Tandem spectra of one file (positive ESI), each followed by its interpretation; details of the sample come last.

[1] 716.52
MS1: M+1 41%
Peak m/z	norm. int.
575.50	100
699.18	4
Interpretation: Tentative composition C39H75NO8P+. Class: Glycerophospholipids. Confidence 0.89. Retention 5401 s. Energy setting: 35.

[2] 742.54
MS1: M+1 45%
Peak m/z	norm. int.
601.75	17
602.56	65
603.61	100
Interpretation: Tentative composition C41H77NO8P+. A better scan would help confirm this. Retention 5381 s. Energy setting: 35.

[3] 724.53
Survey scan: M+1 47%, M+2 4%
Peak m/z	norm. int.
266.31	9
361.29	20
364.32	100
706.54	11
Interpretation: Tentative composition C41H75NO7P+. This ion alone may not settle the call. Confidence 0.62. Retention 5396 s. Energy setting: 35.

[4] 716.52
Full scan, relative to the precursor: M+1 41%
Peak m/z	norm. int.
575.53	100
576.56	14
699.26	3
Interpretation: A weak lead: PE 34:2, C39H74NO8P, [M+H]+. A better scan would help confirm this. Confidence 0.65. Retention 5386 s. Energy setting: 35.

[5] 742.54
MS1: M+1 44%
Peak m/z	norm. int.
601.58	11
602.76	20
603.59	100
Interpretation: Tentative composition C41H77NO8P+. A better scan would help confirm this. Retention 5382 s. Energy setting: 35.

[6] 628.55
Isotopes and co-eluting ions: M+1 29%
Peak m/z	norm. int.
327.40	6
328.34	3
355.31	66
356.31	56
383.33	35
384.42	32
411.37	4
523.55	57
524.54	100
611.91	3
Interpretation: Tentative composition C37H74NO6+. Confidence 0.55. Retention 5389 s. Energy setting: 35.

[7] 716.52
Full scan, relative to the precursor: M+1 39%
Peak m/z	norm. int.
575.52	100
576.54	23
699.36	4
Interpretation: Tentative composition C39H75NO8P+. A better scan would help confirm this. Confidence 0.69. Retention 5388 s. Energy setting: 35.

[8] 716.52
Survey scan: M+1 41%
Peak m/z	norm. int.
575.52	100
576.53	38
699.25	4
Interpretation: Tentative composition C39H75NO8P+. A better scan would help confirm this. Retention 5384 s. Energy setting: 35.

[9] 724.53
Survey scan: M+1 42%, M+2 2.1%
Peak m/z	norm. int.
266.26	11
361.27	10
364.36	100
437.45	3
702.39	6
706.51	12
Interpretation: Tentative composition C41H75NO7P+. This ion alone may not settle the call. Confidence 0.69. Retention 5394 s. Energy setting: 35.

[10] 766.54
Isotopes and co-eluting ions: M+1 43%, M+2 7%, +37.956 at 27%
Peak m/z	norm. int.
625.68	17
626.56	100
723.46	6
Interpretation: Tentative composition C43H77NO8P+. A better scan would help confirm this. Retention 5394 s. Energy setting: 35.

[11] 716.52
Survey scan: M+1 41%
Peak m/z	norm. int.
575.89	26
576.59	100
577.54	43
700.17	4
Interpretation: Tentative composition C39H75NO8P+. A better scan would help confirm this. Retention 5384 s. Energy setting: 35.

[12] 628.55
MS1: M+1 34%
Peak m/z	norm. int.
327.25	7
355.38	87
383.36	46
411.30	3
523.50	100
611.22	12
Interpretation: Tentative composition C37H74NO6+. Retention 5398 s. Energy setting: 35.

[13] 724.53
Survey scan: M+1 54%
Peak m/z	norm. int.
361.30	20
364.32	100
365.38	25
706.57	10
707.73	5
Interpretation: Tentative composition C41H75NO7P+. This ion alone may not settle the call. Confidence 0.66. Retention 5391 s. Energy setting: 35.

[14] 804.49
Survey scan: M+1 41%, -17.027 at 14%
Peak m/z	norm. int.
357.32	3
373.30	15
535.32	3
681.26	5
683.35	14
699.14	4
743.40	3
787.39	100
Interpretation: Tentative composition C43H76KNO8P+. This ion alone may not settle the call. Retention 5387 s. Energy setting: 35.

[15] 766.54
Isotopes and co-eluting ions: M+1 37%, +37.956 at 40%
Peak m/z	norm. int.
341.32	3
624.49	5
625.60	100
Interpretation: Tentative composition C43H77NO8P+. A better scan would help confirm this. Retention 5381 s. Energy setting: 35.

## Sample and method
Listed for the study as a whole: food metagenome, blank sample
Instrument: LTQ-FT (Thermo Fisher Scientific)
Sample: organism: food metagenome; food: Cheeses (processed)
Dataset: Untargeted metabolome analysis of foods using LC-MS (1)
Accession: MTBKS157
